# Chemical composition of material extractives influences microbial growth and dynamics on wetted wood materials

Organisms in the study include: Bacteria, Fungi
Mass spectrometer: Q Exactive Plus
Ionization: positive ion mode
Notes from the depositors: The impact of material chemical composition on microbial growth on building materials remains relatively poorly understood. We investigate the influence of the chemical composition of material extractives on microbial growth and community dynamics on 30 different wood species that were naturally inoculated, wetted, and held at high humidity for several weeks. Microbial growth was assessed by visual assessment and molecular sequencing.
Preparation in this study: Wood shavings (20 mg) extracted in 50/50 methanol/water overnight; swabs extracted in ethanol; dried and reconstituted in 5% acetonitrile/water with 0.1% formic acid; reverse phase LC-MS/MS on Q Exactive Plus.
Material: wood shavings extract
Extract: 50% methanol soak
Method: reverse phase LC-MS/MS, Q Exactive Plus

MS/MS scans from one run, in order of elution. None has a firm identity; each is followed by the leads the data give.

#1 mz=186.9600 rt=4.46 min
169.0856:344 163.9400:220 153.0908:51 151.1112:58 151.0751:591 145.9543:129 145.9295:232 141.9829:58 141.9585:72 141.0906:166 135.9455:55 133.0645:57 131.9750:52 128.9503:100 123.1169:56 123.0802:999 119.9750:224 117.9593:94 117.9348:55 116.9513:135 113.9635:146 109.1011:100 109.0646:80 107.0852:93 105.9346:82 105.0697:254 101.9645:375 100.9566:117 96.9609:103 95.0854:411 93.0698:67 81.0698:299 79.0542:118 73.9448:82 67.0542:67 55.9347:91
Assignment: Likely inorganic or metal-containing ion. This scan alone may not settle the call.

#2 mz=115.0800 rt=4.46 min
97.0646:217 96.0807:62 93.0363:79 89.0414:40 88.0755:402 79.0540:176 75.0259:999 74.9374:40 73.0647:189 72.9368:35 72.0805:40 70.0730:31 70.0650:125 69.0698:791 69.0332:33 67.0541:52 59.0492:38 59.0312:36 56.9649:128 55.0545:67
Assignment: No annotation.

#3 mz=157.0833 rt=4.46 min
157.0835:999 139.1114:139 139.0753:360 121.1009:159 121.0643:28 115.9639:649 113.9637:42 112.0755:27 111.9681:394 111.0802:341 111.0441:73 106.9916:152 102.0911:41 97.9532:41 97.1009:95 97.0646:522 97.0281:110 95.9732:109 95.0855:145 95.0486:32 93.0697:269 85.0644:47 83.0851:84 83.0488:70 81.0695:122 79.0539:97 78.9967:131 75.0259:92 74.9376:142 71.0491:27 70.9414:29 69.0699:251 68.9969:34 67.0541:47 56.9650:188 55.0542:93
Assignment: The ion is C6H14NaO3+. This ion alone may not settle the call.

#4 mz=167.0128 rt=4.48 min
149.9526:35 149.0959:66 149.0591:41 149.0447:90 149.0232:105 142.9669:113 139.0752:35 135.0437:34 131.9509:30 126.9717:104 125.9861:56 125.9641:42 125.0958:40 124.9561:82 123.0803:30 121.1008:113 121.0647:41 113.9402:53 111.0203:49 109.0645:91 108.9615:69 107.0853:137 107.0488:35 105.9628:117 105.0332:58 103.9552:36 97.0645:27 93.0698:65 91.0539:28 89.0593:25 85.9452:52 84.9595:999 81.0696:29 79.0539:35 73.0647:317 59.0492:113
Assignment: Unknown.

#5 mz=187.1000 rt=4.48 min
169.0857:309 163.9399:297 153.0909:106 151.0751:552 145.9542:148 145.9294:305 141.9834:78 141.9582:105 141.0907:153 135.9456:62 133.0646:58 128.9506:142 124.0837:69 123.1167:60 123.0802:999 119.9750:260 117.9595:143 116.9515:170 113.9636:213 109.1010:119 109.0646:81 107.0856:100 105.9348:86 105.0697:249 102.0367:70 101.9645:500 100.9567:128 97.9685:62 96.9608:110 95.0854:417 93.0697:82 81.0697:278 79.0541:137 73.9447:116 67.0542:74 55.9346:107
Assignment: By mass alone: 123.1167 C9H15+, 109.1010 C8H13+, 107.0856 C8H11+, 95.0854 C7H11+, 93.0697 C7H9+, 81.0697 C6H9+, 79.0541 C6H7+, 67.0542 C5H7+.

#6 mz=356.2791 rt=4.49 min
250.1879:37 249.1844:910 178.0939:20 177.0908:442[C11H13O2+] 176.1191:307[C12H16O+•] 175.1113:67[C12H15O+] 162.0993:85 161.0958:999[C11H13O+] 160.1246:84 159.0805:23 157.0834:22 133.1010:31 133.0645:27 118.0776:150[C9H10+•] 73.0466:95
Assignment: Tentatively 1,4-bis(2-tert-butylperoxypropan-2-yl)benzene, CC(C)(C)OOC(C)(C)c1ccc(C(C)(C)OOC(C)(C)C)cc1 (C20H34O4, [M+NH4]+).
Chance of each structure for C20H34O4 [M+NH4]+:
1,4-bis(2-tert-butylperoxypropan-2-yl)benzene, CC(C)(C)OOC(C)(C)c1ccc(C(C)(C)OOC(C)(C)C)cc1, p=0.57
other, p=0.43

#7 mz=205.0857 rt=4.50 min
187.0965:129 177.9557:20 169.0857:324 163.9399:382 152.0786:42 151.0751:632[C9H11O2+ loss of C3H2O] 149.0231:379[C8H5O3+ loss of C4H8] 145.9295:364 141.9579:93 141.0904:159 135.9450:101 133.0647:41[C9H9O+ loss of C3H4O2] 128.9506:182 124.0834:60 123.0802:999[C8H11O+ loss of C4H2O2] 118.9426:45 117.9345:73 114.9714:46 113.9637:69 109.1011:37 107.0853:36 105.9345:85 105.0697:167[C8H9+] 101.9644:38 96.9608:143 95.0854:315 93.0696:31 87.0439:58[C4H7O2+] 81.0698:193[C6H9+] 79.0541:128[C6H7+] 73.9448:95 57.0700:38 55.9346:82
Assignment: Best ion formula, uncertain: C12H13O3+.

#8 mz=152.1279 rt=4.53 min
136.1053:22 135.1013:408[C6H15O3+ loss of NH3] 135.0807:30 135.0439:67 125.0597:56 123.0801:30 117.0908:209[C6H13O2+ loss of H2O + NH3] 111.9683:37 111.0804:24 111.0435:26 109.1011:42 109.0646:35 107.0854:107 107.0491:71 105.0699:28 97.0648:30 95.0857:32 95.0490:40 93.0698:83 93.0334:22 91.0542:25 90.0631:23 89.0596:591[C4H9O2+ loss of C2H9NO] 83.0491:22 81.0698:49[C6H9+ loss of H9NO3] 79.0542:41 78.9970:22 74.0680:39 73.0647:999[C4H9O+ loss of C2H9NO2] 67.0543:23 59.0494:55[C3H7O+ loss of C3H11NO2]
Assignment: Tentatively 2-(2-Ethoxyethoxy)ethanol, CCOCCOCCO (C6H14O3, [M+NH4]+). Class: Organooxygen compounds.
Chance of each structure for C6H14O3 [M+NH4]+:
2-(2-Ethoxyethoxy)ethanol, CCOCCOCCO, p=0.50
other, p=0.50
